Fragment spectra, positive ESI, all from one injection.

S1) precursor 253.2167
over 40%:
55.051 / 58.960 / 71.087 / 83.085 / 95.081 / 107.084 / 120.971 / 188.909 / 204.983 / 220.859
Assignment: Ion formula probably C16H29O2+. Much of the strong signal is not assigned to this ion. tR 968 s.

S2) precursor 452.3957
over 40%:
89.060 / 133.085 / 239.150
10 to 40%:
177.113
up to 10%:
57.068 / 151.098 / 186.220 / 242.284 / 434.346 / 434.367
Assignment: Ion C24H54NO6+, likely [M+NH4]+ of C24H50O6; structure open. Class: Organooxygen compounds. This scan alone may not settle the call. Confidence 0.88. tR 969 s.
Structure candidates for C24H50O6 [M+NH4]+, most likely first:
CCCCCCCCCCCCCCOCCOCCOCCOCCOCCO: 44%
other: 56%

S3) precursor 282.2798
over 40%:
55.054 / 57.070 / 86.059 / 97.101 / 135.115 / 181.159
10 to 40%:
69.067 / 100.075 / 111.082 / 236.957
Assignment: The ion is C18H36NO+. tR 973 s.

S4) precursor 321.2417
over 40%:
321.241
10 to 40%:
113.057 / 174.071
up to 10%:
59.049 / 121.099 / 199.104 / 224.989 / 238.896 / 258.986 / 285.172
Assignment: Ion formula probably C18H34NaO3+. Another ion of the same compound would help confirm this. tR 973 s.

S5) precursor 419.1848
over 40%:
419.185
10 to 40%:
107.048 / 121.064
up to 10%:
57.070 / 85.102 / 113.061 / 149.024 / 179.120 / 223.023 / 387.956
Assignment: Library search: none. Formula: undetermined. tR 973 s.

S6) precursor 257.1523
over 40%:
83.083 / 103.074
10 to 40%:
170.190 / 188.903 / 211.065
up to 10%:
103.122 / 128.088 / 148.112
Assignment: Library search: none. Formula: undetermined. tR 974 s.

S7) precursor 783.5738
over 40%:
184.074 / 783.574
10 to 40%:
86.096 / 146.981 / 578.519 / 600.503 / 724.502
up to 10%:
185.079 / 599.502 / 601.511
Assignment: Ion formula probably C42H82NNaO8P+. The selected precursor is its M+1 isotope peak. Confidence 0.55. tR 974 s.

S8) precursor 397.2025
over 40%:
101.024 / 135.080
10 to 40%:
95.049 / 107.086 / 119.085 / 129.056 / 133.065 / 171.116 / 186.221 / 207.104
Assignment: Ion formula probably C24H29O5+. Confidence 0.66. tR 974 s.

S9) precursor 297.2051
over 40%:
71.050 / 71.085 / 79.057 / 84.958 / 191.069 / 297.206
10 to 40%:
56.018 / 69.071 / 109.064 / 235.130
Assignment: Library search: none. Formula: undetermined. tR 977 s.

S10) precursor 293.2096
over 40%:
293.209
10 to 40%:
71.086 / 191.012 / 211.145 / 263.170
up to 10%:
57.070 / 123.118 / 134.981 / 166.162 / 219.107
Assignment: Ion formula probably C16H30NaO3+. Another ion of the same compound would help confirm this. tR 978 s.

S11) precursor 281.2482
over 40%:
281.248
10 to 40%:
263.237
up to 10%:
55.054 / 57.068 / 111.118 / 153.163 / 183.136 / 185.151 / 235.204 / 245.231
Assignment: The ion is C18H33O2+. This scan alone may not settle the call. Confidence 0.96. tR 979 s.

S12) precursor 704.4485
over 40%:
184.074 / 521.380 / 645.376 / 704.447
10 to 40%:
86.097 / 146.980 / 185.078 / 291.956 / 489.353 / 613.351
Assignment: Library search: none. Formula: undetermined. Neutral losses: C3H9N to 645.376. tR 985 s.

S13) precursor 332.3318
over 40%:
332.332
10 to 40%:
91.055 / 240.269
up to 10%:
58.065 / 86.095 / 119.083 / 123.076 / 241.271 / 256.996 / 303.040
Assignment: Peaks explained: 240.269 C16H34N+, 91.055 C7H7+, 58.065 C3H8N+. Likely Benzyl-dimethyl-tetradecylammonium, CCCCCCCCCCCCCC[N+](C)(C)Cc1ccccc1 or a close isomer (C23H42N, [M]+). Class: Benzene and substituted derivatives. Confidence 0.71. tR 987 s.
Structure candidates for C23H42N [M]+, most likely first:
Benzyl-dimethyl-tetradecylammonium, CCCCCCCCCCCCCC[N+](C)(C)Cc1ccccc1: 33%
benzyl-dodecyl-diethylazanium, CCCCCCCCCCCC[N+](CC)(CC)Cc1ccccc1: 3%
other: 64%

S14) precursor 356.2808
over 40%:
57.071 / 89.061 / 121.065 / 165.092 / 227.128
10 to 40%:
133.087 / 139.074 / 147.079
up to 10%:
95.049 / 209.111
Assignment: Likely CC(C)(C)CC(C)(C)c1ccc(OCCOCCOCCO)cc1 (C20H34O4, [M+NH4]+). Class: Benzene and substituted derivatives. Confidence 0.72. tR 987 s.
Structure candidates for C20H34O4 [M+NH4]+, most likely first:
CC(C)(C)CC(C)(C)c1ccc(OCCOCCOCCO)cc1: 72%
other: 28%

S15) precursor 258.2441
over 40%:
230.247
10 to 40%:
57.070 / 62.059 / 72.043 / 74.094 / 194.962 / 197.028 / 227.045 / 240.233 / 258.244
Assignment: Ion formula probably C15H32NO2+. This scan alone may not settle the call. Confidence 0.85. tR 994 s.
Structure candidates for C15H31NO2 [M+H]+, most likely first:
tradecamide, CN(C)C(=O)CCCCCCCCCCCCO: 7%
N-decyl-4-hydroxypentanamide, CCCCCCCCCCNC(=O)CCC(C)O: 3%
other: 90%

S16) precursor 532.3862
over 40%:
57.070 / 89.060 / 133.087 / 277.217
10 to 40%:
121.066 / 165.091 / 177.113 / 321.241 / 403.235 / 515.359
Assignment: Fragments: 277.217 C18H29O2+, 57.070 C4H9+. Likely CC(C)(C)CC(C)(C)c1ccc(OCCOCCOCCOCCOCCOCCOCCO)cc1 (C28H50O8, [M+NH4]+). Class: Benzene and substituted derivatives. Confidence 0.75. tR 994 s.
Structure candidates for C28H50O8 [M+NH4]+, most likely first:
CC(C)(C)CC(C)(C)c1ccc(OCCOCCOCCOCCOCCOCCOCCO)cc1: 75%
other: 25%

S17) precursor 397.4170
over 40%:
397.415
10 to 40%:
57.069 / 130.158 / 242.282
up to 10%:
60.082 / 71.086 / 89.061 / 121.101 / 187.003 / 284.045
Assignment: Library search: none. Formula: undetermined. tR 997 s.

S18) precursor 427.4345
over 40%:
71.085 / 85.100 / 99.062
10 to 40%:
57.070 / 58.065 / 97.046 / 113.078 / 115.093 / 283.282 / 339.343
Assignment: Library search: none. Formula: undetermined. tR 1003 s.

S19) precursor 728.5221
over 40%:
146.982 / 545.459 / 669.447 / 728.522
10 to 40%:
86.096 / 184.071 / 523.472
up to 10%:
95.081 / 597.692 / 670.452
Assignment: Peaks explained: 669.447 C35H67NaO8P+, 146.982 C2H5NaO4P+. Ion C38H76NNaO8P+, likely [M+Na]+ of C38H76NO8P; structure open. Class: Glycerophospholipids. Confidence 0.74. tR 1004 s.

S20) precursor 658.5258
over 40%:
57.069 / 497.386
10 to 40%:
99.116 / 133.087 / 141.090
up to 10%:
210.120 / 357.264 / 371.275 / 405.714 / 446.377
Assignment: Ion formula probably C37H72NO8+. Class: Carboxylic acids and derivatives. Confidence 0.58. tR 1011 s.
Structure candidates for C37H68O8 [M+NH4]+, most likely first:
CCCCC(CC)C(=O)OCC(COC(=O)C(CC)CCCC)(COC(=O)C(CC)CCCC)COC(=O)C(CC)CCCC: 43%
other: 57%

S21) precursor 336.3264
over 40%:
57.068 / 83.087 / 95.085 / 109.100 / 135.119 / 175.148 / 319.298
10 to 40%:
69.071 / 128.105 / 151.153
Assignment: Ion formula probably C22H42NO+. This scan alone may not settle the call. tR 1015 s.

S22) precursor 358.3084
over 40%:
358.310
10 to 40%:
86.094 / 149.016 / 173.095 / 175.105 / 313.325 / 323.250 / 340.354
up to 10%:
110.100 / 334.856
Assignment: Ion formula probably C22H41NNaO+. Another ion of the same compound would help confirm this. tR 1016 s.

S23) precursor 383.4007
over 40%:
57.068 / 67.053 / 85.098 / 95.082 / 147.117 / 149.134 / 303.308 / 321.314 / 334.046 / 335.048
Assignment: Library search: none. Formula: undetermined. tR 1022 s.

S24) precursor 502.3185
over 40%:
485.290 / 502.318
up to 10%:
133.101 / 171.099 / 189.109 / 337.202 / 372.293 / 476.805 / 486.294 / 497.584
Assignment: Tentatively CCCc1ccc(C2OC(C(O)CO)C3OC(c4ccc(CCC)cc4)OC(CCC)C3O2)cc1 (C29H40O6, [M+NH4]+). Confidence 0.58. tR 1028 s.
Structure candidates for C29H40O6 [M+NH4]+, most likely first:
CCCc1ccc(C2OC(C(O)CO)C3OC(c4ccc(CCC)cc4)OC(CCC)C3O2)cc1: 58%
other: 42%

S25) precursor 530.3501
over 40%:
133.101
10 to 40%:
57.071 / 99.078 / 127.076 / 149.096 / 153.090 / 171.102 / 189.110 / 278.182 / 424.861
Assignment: Ion formula probably C31H48NO6+. This scan alone may not settle the call. Confidence 0.74. tR 1028 s.

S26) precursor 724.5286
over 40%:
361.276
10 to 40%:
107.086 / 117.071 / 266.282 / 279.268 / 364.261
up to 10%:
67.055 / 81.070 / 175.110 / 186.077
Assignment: Ion C41H75NO7P+, likely [M+H]+ of C41H74NO7P; structure open. Class: Glycerophospholipids. Confidence 0.99. tR 1034 s.

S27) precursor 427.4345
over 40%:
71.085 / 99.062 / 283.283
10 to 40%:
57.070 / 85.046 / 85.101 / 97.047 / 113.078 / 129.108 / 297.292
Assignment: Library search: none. Formula: undetermined. tR 1034 s.

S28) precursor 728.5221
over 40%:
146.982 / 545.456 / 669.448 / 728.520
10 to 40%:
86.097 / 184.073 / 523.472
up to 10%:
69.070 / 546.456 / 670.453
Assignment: Ion C38H76NNaO8P+, likely [M+Na]+ of C38H76NO8P; structure open. Class: Glycerophospholipids. Confidence 0.73. tR 1035 s.

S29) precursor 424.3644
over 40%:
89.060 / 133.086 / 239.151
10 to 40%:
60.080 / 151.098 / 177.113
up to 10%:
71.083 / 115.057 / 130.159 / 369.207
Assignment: The ion is C22H50NO6+. Class: Organooxygen compounds. Confidence 0.98. tR 1036 s.

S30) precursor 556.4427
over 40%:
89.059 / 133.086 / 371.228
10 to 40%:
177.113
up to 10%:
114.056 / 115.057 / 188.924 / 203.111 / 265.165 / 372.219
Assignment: Likely Octaethylene glycol monododecyl ether, CCCCCCCCCCCCOCCOCCOCCOCCOCCOCCOCCOCCO or a close isomer (C28H58O9, [M+NH4]+). Class: Organooxygen compounds. Confidence 0.72. tR 1038 s.
Structure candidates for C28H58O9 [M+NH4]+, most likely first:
Octaethylene glycol monododecyl ether, CCCCCCCCCCCCOCCOCCOCCOCCOCCOCCOCCOCCO: 72%
other: 28%

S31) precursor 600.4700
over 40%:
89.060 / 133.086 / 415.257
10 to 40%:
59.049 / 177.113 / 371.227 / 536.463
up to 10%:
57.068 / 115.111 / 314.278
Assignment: Tentatively Polidocanol, CCCCCCCCCCCCOCCOCCOCCOCCOCCOCCOCCOCCOCCO or a related isomer (C30H62O10, [M+NH4]+). Confidence 0.69. tR 1039 s.
Structure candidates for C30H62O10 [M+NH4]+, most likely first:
Polidocanol, CCCCCCCCCCCCOCCOCCOCCOCCOCCOCCOCCOCCOCCO: 69%
other: 31%

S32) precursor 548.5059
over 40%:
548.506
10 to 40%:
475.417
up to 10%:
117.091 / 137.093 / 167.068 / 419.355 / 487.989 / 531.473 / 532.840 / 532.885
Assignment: Tentatively Irganox 1076, CCCCCCCCCCCCCCCCCCOC(=O)CCc1cc(C(C)(C)C)c(O)c(C(C)(C)C)c1 or a related isomer (C35H62O3, [M+NH4]+). Class: Fatty Acyls. This scan alone may not settle the call. Confidence 0.67. tR 1046 s.
Structure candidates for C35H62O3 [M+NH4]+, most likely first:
Irganox 1076, CCCCCCCCCCCCCCCCCCOC(=O)CCc1cc(C(C)(C)C)c(O)c(C(C)(C)C)c1: 67%
octadecyl 3-(2,3-ditert-butyl-4-hydroxyphenyl)propanoate, CCCCCCCCCCCCCCCCCCOC(=O)CCc1ccc(O)c(C(C)(C)C)c1C(C)(C)C: 5%
other: 28%

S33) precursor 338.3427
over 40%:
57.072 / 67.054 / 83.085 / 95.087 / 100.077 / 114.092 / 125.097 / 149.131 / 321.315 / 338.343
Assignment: Ion C22H44NO+, likely [M+H]+ of C22H43NO; structure open. Class: Fatty Acyls. Confidence 0.95. tR 1046 s.

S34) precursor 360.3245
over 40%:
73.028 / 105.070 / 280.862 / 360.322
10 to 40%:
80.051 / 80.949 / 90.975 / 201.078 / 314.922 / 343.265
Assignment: Ion formula probably C22H43NNaO+. Another ion of the same compound would help confirm this. tR 1055 s.

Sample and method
Species: Mus musculus
Instrument: 6545 Q-TOF LC/MS
Study design: Bronchoalveolar lavage fluid from mice with or without induced acute respiratory distress syndrome (ARDS) was profiled by untargeted metabolomics. ARDS mice were treated with engineered extracellular vesicles carrying IL10 or IL4, compared with LPS-only and sham groups and healthy controls.
Run details: extract: chloroform-methanol-water (1:3:1); treatment: LPS ARDS plus IL10 engineered EVs; material: bronchoalveolar lavage fluid; latitude and longitude as deposited: 40.00 N, 83.02 W; health: ARDS model
Study: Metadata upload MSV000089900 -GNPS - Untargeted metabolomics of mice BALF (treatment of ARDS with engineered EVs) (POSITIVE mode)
